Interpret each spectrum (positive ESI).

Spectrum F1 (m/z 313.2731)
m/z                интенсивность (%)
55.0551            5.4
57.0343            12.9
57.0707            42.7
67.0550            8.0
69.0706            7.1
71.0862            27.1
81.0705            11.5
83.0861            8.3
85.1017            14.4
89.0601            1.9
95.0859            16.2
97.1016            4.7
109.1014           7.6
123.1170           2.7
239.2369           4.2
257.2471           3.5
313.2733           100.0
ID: Likely the lipid MG 16:0 (C19H38O4, [M+H-H2O]+). Estimated probability 0.84. CE 27.5.
Peak assignments: 313.2733 C19H37O3+ (precursor) | 257.2471 C16H33O2+ | 239.2369 C16H31O+ | 123.1170 C9H15+ | 109.1014 C8H13+ | 97.1016 C7H13+ | 95.0859 C7H11+ | 85.1017 C6H13+ | 83.0861 C6H11+ | 81.0705 C6H9+ | 71.0862 C5H11+ | 69.0706 C5H9+ | 67.0550 C5H7+ | 57.0707 C4H9+ | 57.0343 C3H5O+ | 55.0551 C4H7+

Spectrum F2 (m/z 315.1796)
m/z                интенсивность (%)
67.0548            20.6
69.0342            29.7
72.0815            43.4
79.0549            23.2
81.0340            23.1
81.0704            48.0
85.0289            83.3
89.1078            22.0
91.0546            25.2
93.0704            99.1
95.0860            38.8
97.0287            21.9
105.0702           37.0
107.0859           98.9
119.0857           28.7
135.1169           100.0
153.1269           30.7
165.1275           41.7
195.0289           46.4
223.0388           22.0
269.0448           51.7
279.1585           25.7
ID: Mass differences fit 2 H2O to 279.1585, C6H10O5 to 153.1269, C6H12O6 to 135.1169. Small ions: 165.1275 C11H17O+, 135.1169 C10H15+, 119.0857 C9H11+, 107.0859 C8H11+, 105.0702 C8H9+, 97.0287 C5H5O2+, 95.0860 C7H11+, 93.0704 C7H9+, 91.0546 C7H7+, 89.1078 C4H13N2+, 85.0289 C4H5O2+, 81.0704 C6H9+, 81.0340 C5H5O+, 67.0548 C5H7+. CE 27.5.

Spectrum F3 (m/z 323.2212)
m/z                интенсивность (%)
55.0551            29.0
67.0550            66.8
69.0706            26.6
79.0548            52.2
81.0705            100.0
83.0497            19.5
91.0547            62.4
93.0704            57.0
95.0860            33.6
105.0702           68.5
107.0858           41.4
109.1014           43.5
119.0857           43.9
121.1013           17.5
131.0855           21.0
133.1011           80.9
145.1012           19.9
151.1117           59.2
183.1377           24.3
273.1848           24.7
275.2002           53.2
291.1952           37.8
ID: A weak lead: FA 18:4;O2 methyl ester, C19H30O4, [M+H]+. Estimated probability 0.51. CE 27.5.
Peak assignments: 291.1952 C18H27O3+ | 275.2002 C18H27O2+ | 273.1848 C18H25O2+ | 183.1377 C11H19O2+ | 151.1117 C10H15O+ | 145.1012 C11H13+ | 133.1011 C10H13+ | 131.0855 C10H11+ | 121.1013 C9H13+ | 119.0857 C9H11+ | 109.1014 C8H13+ | 107.0858 C8H11+ | 105.0702 C8H9+ | 95.0860 C7H11+ | 93.0704 C7H9+ | 91.0547 C7H7+ | 83.0497 C5H7O+ | 81.0705 C6H9+ | 79.0548 C6H7+ | 69.0706 C5H9+ | 67.0550 C5H7+ | 55.0551 C4H7+

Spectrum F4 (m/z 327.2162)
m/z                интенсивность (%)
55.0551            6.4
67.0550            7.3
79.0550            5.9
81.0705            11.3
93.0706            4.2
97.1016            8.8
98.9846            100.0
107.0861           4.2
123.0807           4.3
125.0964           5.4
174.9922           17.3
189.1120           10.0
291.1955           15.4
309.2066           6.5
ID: Likely formula C18H30O5 ([M+H]+, ion C18H31O5+). Some main peaks are unassigned, so the spectrum may be mixed. CE 27.5.

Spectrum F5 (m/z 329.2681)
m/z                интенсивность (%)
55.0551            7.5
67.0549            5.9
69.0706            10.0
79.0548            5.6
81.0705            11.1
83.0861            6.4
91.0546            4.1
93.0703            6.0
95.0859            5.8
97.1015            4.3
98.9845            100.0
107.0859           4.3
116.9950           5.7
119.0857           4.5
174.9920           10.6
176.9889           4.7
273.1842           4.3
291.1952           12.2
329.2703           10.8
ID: Ion formula probably C19H37O4+. Some main peaks are unassigned, so the spectrum may be mixed. CE 27.5.

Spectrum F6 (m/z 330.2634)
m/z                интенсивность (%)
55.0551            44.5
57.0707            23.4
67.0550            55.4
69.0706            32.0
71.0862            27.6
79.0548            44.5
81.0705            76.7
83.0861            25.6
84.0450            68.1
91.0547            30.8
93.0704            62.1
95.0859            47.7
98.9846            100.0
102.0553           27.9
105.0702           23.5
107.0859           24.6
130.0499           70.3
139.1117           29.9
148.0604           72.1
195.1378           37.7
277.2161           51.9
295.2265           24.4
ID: The ion is C18H36NO4+. Estimated probability 0.99. CE 27.5.
Peak assignments: 295.2265 C18H31O3+ | 277.2161 C18H29O2+ | 139.1117 C9H15O+ | 107.0859 C8H11+ | 105.0702 C8H9+ | 95.0859 C7H11+ | 93.0704 C7H9+ | 91.0547 C7H7+ | 83.0861 C6H11+ | 81.0705 C6H9+ | 79.0548 C6H7+ | 71.0862 C5H11+ | 69.0706 C5H9+ | 67.0550 C5H7+ | 57.0707 C4H9+ | 55.0551 C4H7+

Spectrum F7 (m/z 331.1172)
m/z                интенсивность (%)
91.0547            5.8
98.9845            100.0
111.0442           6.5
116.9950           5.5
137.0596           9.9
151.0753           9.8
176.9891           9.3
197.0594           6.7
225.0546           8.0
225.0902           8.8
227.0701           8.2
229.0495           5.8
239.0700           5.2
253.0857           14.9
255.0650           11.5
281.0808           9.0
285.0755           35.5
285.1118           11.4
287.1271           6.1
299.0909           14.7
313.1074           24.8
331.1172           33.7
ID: The ion is C18H19O6+. Estimated probability 0.99. CE 27.5.
Peak assignments: 331.1172 C18H19O6+ (precursor) | 313.1074 C18H17O5+ | 299.0909 C17H15O5+ | 287.1271 C17H19O4+ | 285.1118 C17H17O4+ | 285.0755 C16H13O5+ | 281.0808 C17H13O4+ | 255.0650 C15H11O4+ | 253.0857 C16H13O3+ | 239.0700 C15H11O3+ | 229.0495 C13H9O4+ | 227.0701 C14H11O3+ | 225.0902 C15H13O2+ | 225.0546 C14H9O3+ | 197.0594 C13H9O2+ | 151.0753 C9H11O2+ | 137.0596 C8H9O2+ | 111.0442 C6H7O2+ | 91.0547 C7H7+

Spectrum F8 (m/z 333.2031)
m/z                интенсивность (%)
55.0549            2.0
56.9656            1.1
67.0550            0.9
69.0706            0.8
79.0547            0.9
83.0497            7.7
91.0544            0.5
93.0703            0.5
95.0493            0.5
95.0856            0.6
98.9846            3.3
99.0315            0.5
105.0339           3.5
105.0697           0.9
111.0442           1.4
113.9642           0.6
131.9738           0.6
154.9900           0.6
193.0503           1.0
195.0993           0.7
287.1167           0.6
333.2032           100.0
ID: Ion formula probably C18H30NaO4+. Estimated probability 0.55. CE 27.5.
Peak assignments: 333.2032 C18H30NaO4+ (precursor) | 195.0993 C9H16NaO3+ | 111.0442 C6H7O2+ | 105.0697 C8H9+ | 105.0339 C7H5O+ | 95.0856 C7H11+ | 95.0493 C6H7O+ | 93.0703 C7H9+ | 91.0544 C7H7+ | 83.0497 C5H7O+ | 79.0547 C6H7+ | 69.0706 C5H9+ | 67.0550 C5H7+ | 55.0549 C4H7+

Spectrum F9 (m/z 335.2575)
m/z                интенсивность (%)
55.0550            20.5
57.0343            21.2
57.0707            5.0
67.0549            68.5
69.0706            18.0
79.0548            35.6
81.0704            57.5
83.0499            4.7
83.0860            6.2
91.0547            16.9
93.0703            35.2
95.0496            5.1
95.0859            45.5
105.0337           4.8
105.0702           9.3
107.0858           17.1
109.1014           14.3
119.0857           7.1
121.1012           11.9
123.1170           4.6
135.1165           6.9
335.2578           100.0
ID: A weak lead: MG 18:3, C21H36O4, [M+H-H2O]+. Estimated probability 0.60. CE 27.5.
Peak assignments: 335.2578 C21H35O3+ (precursor) | 135.1165 C10H15+ | 123.1170 C9H15+ | 121.1012 C9H13+ | 119.0857 C9H11+ | 109.1014 C8H13+ | 107.0858 C8H11+ | 105.0702 C8H9+ | 105.0337 C7H5O+ | 95.0859 C7H11+ | 95.0496 C6H7O+ | 93.0703 C7H9+ | 91.0547 C7H7+ | 83.0860 C6H11+ | 83.0499 C5H7O+ | 81.0704 C6H9+ | 79.0548 C6H7+ | 69.0706 C5H9+ | 67.0549 C5H7+ | 57.0707 C4H9+ | 57.0343 C3H5O+ | 55.0550 C4H7+

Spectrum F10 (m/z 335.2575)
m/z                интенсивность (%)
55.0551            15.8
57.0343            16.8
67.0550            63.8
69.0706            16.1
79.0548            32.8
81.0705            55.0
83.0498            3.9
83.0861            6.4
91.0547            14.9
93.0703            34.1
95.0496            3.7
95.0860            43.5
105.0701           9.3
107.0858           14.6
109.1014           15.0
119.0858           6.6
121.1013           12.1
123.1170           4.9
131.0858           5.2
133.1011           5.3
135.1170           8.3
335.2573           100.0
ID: A weak lead: MG 18:3, C21H36O4, [M+H-H2O]+. Estimated probability 0.60. CE 27.5.
Peak assignments: 335.2573 C21H35O3+ (precursor) | 135.1170 C10H15+ | 133.1011 C10H13+ | 131.0858 C10H11+ | 123.1170 C9H15+ | 121.1013 C9H13+ | 119.0858 C9H11+ | 109.1014 C8H13+ | 107.0858 C8H11+ | 105.0701 C8H9+ | 95.0860 C7H11+ | 95.0496 C6H7O+ | 93.0703 C7H9+ | 91.0547 C7H7+ | 83.0861 C6H11+ | 83.0498 C5H7O+ | 81.0705 C6H9+ | 79.0548 C6H7+ | 69.0706 C5H9+ | 67.0550 C5H7+ | 57.0343 C3H5O+ | 55.0551 C4H7+

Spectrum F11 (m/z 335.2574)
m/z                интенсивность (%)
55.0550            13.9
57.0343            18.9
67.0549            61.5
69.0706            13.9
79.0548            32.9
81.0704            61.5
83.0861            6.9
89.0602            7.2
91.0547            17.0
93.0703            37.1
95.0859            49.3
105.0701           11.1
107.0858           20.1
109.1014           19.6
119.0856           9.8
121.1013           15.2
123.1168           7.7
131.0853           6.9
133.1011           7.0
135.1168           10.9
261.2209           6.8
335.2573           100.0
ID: A weak lead: MG 18:3, C21H36O4, [M+H-H2O]+. Estimated probability 0.60. CE 27.5.
Peak assignments: 335.2573 C21H35O3+ (precursor) | 261.2209 C18H29O+ | 135.1168 C10H15+ | 133.1011 C10H13+ | 131.0853 C10H11+ | 123.1168 C9H15+ | 121.1013 C9H13+ | 119.0856 C9H11+ | 109.1014 C8H13+ | 107.0858 C8H11+ | 105.0701 C8H9+ | 95.0859 C7H11+ | 93.0703 C7H9+ | 91.0547 C7H7+ | 83.0861 C6H11+ | 81.0704 C6H9+ | 79.0548 C6H7+ | 69.0706 C5H9+ | 67.0549 C5H7+ | 57.0343 C3H5O+ | 55.0550 C4H7+

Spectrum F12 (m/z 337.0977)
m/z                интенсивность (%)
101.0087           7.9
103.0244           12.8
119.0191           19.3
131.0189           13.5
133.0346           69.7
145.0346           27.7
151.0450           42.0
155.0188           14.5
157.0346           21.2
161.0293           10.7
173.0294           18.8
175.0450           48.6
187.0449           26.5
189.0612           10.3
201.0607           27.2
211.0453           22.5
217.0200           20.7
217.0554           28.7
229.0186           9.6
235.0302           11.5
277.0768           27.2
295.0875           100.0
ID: Mass differences fit C2H2O to 295.0875, C2H4O2 to 277.0768, C6H10O5 to 175.0450, C6H12O6 to 157.0346. CE 27.5.

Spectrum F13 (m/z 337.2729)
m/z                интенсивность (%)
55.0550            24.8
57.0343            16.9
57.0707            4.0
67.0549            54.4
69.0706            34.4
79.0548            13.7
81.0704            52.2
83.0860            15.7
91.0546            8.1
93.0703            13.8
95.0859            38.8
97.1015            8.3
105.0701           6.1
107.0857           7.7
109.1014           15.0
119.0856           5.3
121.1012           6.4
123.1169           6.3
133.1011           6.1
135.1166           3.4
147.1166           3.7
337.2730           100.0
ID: Likely the lipid MG 18:2 (C21H38O4, [M+H-H2O]+). Estimated probability 0.70. CE 27.5.
Peak assignments: 337.2730 C21H37O3+ (precursor) | 147.1166 C11H15+ | 135.1166 C10H15+ | 133.1011 C10H13+ | 123.1169 C9H15+ | 121.1012 C9H13+ | 119.0856 C9H11+ | 109.1014 C8H13+ | 107.0857 C8H11+ | 105.0701 C8H9+ | 97.1015 C7H13+ | 95.0859 C7H11+ | 93.0703 C7H9+ | 91.0546 C7H7+ | 83.0860 C6H11+ | 81.0704 C6H9+ | 79.0548 C6H7+ | 69.0706 C5H9+ | 67.0549 C5H7+ | 57.0707 C4H9+ | 57.0343 C3H5O+ | 55.0550 C4H7+

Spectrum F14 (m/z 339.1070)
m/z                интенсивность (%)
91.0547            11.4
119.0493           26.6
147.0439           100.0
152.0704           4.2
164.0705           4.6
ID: [M+H]+ of C16H18O8; a weak lead is 4-P-Coumaroylquinic acid, O=C(C=Cc1ccc(O)cc1)OC1C(O)CC(O)(C(=O)O)CC1O or something close to it. Estimated probability 0.57. CE 27.5.
Peak assignments: 147.0439 C9H7O2+ | 119.0493 C8H7O+ | 91.0547 C7H7+
Ranked candidates for C16H18O8 [M+H]+: O=C(C=Cc1ccc(O)cc1)OC1CC(O)(C(=O)O)CC(O)C1O (0.30) | 4-P-Coumaroylquinic acid, O=C(C=Cc1ccc(O)cc1)OC1C(O)CC(O)(C(=O)O)CC1O (0.12) | other (0.58)

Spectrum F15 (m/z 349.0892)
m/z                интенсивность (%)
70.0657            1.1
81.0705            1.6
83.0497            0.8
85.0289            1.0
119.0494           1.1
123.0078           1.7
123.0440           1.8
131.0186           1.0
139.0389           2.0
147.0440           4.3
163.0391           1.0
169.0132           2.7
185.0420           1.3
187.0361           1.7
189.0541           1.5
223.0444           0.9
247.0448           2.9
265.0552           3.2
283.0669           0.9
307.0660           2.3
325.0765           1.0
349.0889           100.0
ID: Mass differences fit C6H10O5 to 187.0361. Small ions: 139.0389 C7H7O3+, 123.0440 C7H7O2+, 85.0289 C4H5O2+, 83.0497 C5H7O+, 70.0657 C4H8N+. CE 27.5.

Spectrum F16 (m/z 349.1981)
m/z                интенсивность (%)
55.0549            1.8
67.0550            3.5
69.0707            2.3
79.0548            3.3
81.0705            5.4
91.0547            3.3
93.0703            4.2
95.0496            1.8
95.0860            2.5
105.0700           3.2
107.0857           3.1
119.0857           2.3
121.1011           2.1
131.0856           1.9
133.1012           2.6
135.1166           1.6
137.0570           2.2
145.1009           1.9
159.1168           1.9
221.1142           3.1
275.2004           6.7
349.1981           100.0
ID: Likely formula C18H30O5 ([M+Na]+, ion C18H30NaO5+). Estimated probability 0.80. CE 27.5.
Peak assignments: 349.1981 C18H30NaO5+ (precursor) | 275.2004 C18H27O2+ | 221.1142 C11H18NaO3+ | 159.1168 C12H15+ | 145.1009 C11H13+ | 137.0570 C6H10NaO2+ | 135.1166 C10H15+ | 133.1012 C10H13+ | 131.0856 C10H11+ | 121.1011 C9H13+ | 119.0857 C9H11+ | 107.0857 C8H11+ | 105.0700 C8H9+ | 95.0860 C7H11+ | 95.0496 C6H7O+ | 93.0703 C7H9+ | 91.0547 C7H7+ | 81.0705 C6H9+ | 79.0548 C6H7+ | 69.0707 C5H9+ | 67.0550 C5H7+ | 55.0549 C4H7+

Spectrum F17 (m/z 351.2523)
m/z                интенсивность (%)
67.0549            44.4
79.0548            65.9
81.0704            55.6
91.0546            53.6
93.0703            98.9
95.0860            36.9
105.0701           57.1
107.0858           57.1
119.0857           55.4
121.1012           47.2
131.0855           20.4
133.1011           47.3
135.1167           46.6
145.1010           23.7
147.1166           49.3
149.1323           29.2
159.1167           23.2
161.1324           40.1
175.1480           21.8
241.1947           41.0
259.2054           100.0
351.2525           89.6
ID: Likely formula C21H34O4 ([M+H]+, ion C21H35O4+). Estimated probability 0.93. CE 27.5.
Peak assignments: 351.2525 C21H35O4+ (precursor) | 259.2054 C18H27O+ | 241.1947 C18H25+ | 175.1480 C13H19+ | 161.1324 C12H17+ | 159.1167 C12H15+ | 149.1323 C11H17+ | 147.1166 C11H15+ | 145.1010 C11H13+ | 135.1167 C10H15+ | 133.1011 C10H13+ | 131.0855 C10H11+ | 121.1012 C9H13+ | 119.0857 C9H11+ | 107.0858 C8H11+ | 105.0701 C8H9+ | 95.0860 C7H11+ | 93.0703 C7H9+ | 91.0546 C7H7+ | 81.0704 C6H9+ | 79.0548 C6H7+ | 67.0549 C5H7+

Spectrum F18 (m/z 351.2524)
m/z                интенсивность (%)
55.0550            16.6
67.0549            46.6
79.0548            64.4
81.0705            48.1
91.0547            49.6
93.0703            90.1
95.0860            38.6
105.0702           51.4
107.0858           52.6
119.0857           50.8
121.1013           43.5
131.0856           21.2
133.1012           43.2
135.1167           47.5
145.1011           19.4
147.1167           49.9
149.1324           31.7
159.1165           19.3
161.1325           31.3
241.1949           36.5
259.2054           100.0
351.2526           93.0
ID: Likely formula C21H34O4 ([M+H]+, ion C21H35O4+). Estimated probability 0.93. CE 27.5.
Peak assignments: 351.2526 C21H35O4+ (precursor) | 259.2054 C18H27O+ | 241.1949 C18H25+ | 161.1325 C12H17+ | 159.1165 C12H15+ | 149.1324 C11H17+ | 147.1167 C11H15+ | 145.1011 C11H13+ | 135.1167 C10H15+ | 133.1012 C10H13+ | 131.0856 C10H11+ | 121.1013 C9H13+ | 119.0857 C9H11+ | 107.0858 C8H11+ | 105.0702 C8H9+ | 95.0860 C7H11+ | 93.0703 C7H9+ | 91.0547 C7H7+ | 81.0705 C6H9+ | 79.0548 C6H7+ | 67.0549 C5H7+ | 55.0550 C4H7+

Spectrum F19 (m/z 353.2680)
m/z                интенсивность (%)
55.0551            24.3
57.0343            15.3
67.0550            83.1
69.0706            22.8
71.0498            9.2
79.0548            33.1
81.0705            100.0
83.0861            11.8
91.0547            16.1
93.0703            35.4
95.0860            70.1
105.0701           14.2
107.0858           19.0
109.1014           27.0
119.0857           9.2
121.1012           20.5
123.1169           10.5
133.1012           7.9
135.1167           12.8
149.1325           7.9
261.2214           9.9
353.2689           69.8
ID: A weak lead: MG 18:3, C21H36O4, [M+H]+. Estimated probability 0.56. CE 27.5.
Peak assignments: 353.2689 C21H37O4+ (precursor) | 261.2214 C18H29O+ | 149.1325 C11H17+ | 135.1167 C10H15+ | 133.1012 C10H13+ | 123.1169 C9H15+ | 121.1012 C9H13+ | 119.0857 C9H11+ | 109.1014 C8H13+ | 107.0858 C8H11+ | 105.0701 C8H9+ | 95.0860 C7H11+ | 93.0703 C7H9+ | 91.0547 C7H7+ | 83.0861 C6H11+ | 81.0705 C6H9+ | 79.0548 C6H7+ | 71.0498 C4H7O+ | 69.0706 C5H9+ | 67.0550 C5H7+ | 57.0343 C3H5O+ | 55.0551 C4H7+

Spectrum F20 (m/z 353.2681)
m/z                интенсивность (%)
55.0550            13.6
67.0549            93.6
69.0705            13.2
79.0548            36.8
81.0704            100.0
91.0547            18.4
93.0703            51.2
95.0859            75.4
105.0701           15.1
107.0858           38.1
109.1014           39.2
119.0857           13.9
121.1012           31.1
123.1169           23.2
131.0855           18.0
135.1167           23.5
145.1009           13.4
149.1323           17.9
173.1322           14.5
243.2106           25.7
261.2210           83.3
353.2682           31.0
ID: A weak lead: MG 18:3, C21H36O4, [M+H]+. Estimated probability 0.57. CE 27.5.
Peak assignments: 353.2682 C21H37O4+ (precursor) | 261.2210 C18H29O+ | 243.2106 C18H27+ | 173.1322 C13H17+ | 149.1323 C11H17+ | 145.1009 C11H13+ | 135.1167 C10H15+ | 131.0855 C10H11+ | 123.1169 C9H15+ | 121.1012 C9H13+ | 119.0857 C9H11+ | 109.1014 C8H13+ | 107.0858 C8H11+ | 105.0701 C8H9+ | 95.0859 C7H11+ | 93.0703 C7H9+ | 91.0547 C7H7+ | 81.0704 C6H9+ | 79.0548 C6H7+ | 69.0705 C5H9+ | 67.0549 C5H7+ | 55.0550 C4H7+

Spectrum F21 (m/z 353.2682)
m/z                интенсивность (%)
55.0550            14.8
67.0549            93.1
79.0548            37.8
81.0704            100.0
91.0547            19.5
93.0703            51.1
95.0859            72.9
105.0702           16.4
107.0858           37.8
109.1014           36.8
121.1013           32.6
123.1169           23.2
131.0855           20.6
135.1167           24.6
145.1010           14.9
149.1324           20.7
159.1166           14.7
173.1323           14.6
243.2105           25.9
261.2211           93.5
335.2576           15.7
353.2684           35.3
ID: A weak lead: MG 18:3, C21H36O4, [M+H]+. Estimated probability 0.57. CE 27.5.
Peak assignments: 353.2684 C21H37O4+ (precursor) | 335.2576 C21H35O3+ | 261.2211 C18H29O+ | 243.2105 C18H27+ | 173.1323 C13H17+ | 159.1166 C12H15+ | 149.1324 C11H17+ | 145.1010 C11H13+ | 135.1167 C10H15+ | 131.0855 C10H11+ | 123.1169 C9H15+ | 121.1013 C9H13+ | 109.1014 C8H13+ | 107.0858 C8H11+ | 105.0702 C8H9+ | 95.0859 C7H11+ | 93.0703 C7H9+ | 91.0547 C7H7+ | 81.0704 C6H9+ | 79.0548 C6H7+ | 67.0549 C5H7+ | 55.0550 C4H7+

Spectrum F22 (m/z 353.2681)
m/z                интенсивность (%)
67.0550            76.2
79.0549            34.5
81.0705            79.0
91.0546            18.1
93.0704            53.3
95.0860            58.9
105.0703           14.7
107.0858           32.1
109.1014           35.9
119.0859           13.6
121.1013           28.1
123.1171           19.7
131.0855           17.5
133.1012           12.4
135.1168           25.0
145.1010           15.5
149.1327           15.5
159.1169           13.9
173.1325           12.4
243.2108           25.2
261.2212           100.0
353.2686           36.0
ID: A weak lead: MG 18:3, C21H36O4, [M+H]+. Estimated probability 0.57. CE 27.5.
Peak assignments: 353.2686 C21H37O4+ (precursor) | 261.2212 C18H29O+ | 243.2108 C18H27+ | 173.1325 C13H17+ | 159.1169 C12H15+ | 149.1327 C11H17+ | 145.1010 C11H13+ | 135.1168 C10H15+ | 133.1012 C10H13+ | 131.0855 C10H11+ | 123.1171 C9H15+ | 121.1013 C9H13+ | 119.0859 C9H11+ | 109.1014 C8H13+ | 107.0858 C8H11+ | 105.0703 C8H9+ | 95.0860 C7H11+ | 93.0704 C7H9+ | 91.0546 C7H7+ | 81.0705 C6H9+ | 79.0549 C6H7+ | 67.0550 C5H7+
